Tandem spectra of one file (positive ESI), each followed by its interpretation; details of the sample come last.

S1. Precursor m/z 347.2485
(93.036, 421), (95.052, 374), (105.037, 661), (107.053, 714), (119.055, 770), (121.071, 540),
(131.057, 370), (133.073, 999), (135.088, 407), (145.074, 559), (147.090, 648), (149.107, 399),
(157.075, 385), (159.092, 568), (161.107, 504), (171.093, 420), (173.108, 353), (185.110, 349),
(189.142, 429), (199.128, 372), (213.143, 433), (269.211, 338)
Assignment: Unknown. Retention 6.6 min.

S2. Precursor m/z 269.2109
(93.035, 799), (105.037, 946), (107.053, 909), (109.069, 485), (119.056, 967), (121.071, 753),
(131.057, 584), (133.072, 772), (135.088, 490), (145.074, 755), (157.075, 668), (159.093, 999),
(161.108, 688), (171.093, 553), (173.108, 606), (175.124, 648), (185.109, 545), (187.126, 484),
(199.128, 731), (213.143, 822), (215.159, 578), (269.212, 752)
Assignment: Unassigned. Retention 6.8 min.

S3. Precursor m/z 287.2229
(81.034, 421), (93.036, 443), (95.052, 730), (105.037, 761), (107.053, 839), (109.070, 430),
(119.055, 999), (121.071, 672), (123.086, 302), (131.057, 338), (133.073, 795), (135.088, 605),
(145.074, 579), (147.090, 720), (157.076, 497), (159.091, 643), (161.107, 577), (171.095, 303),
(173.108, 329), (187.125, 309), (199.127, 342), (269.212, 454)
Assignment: Precursor loses H2O to 269.212. By mass alone: 157.076 C10H9N2+, 81.034 C5H5O+. Retention 6.8 min.

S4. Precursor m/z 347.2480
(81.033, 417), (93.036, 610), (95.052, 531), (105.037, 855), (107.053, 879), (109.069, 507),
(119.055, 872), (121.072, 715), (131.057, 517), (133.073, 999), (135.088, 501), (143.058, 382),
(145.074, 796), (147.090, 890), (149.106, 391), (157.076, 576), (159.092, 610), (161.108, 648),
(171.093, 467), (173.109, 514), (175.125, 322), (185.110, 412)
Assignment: By mass alone: 157.076 C10H9N2+, 81.033 C5H5O+. Retention 6.6 min.

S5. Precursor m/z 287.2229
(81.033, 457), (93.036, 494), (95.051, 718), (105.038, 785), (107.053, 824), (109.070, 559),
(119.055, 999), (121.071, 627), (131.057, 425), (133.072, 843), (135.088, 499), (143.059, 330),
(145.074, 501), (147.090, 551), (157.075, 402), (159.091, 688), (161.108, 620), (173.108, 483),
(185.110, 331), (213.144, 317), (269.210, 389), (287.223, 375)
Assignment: By mass alone: 81.033 C5H5O+. Retention 6.8 min.

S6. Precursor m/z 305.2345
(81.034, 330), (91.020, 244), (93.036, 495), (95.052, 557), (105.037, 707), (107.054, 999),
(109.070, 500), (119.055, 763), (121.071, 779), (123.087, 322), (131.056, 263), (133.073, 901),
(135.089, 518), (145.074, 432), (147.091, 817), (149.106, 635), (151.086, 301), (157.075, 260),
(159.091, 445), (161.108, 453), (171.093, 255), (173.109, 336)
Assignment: By mass alone: 81.034 C5H5O+. Retention 6.7 min.

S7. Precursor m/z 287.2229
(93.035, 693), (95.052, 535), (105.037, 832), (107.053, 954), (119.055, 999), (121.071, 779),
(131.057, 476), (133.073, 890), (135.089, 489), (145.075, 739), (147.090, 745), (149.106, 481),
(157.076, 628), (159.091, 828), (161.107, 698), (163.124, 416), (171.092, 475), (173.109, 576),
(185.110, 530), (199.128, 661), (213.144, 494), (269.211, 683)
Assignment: Precursor loses H2O to 269.211. By mass alone: 157.076 C10H9N2+. Retention 6.6 min.

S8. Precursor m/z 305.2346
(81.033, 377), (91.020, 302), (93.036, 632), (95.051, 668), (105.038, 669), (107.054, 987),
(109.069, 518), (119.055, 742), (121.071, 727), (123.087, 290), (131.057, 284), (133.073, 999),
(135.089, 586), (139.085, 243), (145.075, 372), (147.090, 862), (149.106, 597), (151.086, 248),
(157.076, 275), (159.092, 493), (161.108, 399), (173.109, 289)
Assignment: By mass alone: 81.033 C5H5O+. Retention 6.7 min.

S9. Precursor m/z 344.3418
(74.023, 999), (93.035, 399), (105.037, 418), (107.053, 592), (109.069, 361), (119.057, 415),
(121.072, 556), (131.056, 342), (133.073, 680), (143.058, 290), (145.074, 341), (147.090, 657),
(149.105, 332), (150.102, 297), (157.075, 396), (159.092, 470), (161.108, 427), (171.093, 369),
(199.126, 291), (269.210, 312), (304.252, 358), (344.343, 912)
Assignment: No confident match or formula. Retention 6.8 min.

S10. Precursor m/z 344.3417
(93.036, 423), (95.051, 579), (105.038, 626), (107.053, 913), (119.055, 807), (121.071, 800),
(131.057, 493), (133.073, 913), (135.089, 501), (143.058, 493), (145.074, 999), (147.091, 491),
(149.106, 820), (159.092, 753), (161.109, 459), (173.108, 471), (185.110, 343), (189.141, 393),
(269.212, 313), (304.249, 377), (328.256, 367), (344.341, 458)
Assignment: No annotation. Retention 6.8 min.

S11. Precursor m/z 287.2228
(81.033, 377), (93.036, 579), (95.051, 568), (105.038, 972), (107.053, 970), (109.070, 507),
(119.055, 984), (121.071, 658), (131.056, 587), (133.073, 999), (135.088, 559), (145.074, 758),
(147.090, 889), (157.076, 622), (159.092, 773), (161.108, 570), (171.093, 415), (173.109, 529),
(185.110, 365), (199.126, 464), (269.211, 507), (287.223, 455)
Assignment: Precursor loses H2O to 269.211. By mass alone: 157.076 C10H9N2+, 81.033 C5H5O+. Retention 6.6 min.

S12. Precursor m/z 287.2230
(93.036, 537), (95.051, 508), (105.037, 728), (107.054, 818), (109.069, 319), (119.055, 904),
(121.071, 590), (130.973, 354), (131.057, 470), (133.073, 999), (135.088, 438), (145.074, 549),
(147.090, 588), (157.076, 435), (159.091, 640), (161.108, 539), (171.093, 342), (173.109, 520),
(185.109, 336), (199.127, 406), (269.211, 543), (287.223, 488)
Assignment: Precursor loses H2O to 269.211. By mass alone: 157.076 C10H9N2+. Retention 6.6 min.

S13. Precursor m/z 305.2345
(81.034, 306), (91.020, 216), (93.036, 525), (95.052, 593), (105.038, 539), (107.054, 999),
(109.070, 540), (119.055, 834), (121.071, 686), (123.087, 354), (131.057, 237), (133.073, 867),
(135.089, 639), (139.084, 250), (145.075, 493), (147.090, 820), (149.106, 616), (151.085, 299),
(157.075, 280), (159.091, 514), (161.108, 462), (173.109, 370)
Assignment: By mass alone: 81.034 C5H5O+. Retention 6.8 min.

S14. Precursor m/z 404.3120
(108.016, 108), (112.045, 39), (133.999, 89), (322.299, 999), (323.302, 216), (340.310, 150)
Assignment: Formula candidates: C20H42N3O5+ (score 0.14, explains 51%). Retention 6.8 min.

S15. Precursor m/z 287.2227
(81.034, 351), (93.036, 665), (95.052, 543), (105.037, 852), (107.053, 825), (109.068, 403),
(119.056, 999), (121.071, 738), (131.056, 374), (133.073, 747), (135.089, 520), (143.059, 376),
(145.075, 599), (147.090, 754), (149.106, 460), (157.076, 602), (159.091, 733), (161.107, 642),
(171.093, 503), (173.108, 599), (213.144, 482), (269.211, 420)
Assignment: Precursor loses H2O to 269.211. By mass alone: 157.076 C10H9N2+, 81.034 C5H5O+. Retention 6.7 min.

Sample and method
Sample origin: Sarcophyton glaucum
Mass spectrometer: maXis
Strain: S. glaucum clade D
Setting: Pinchers
Latitude and longitude as deposited: 7.34 N, 134.43 E
Method: C18 reverse phase, ESI positive, maXis
Extract: dichloromethane-methanol (1:1)
Material: soft coral crude extract
Study: Sarcophyton coral samples from Palau
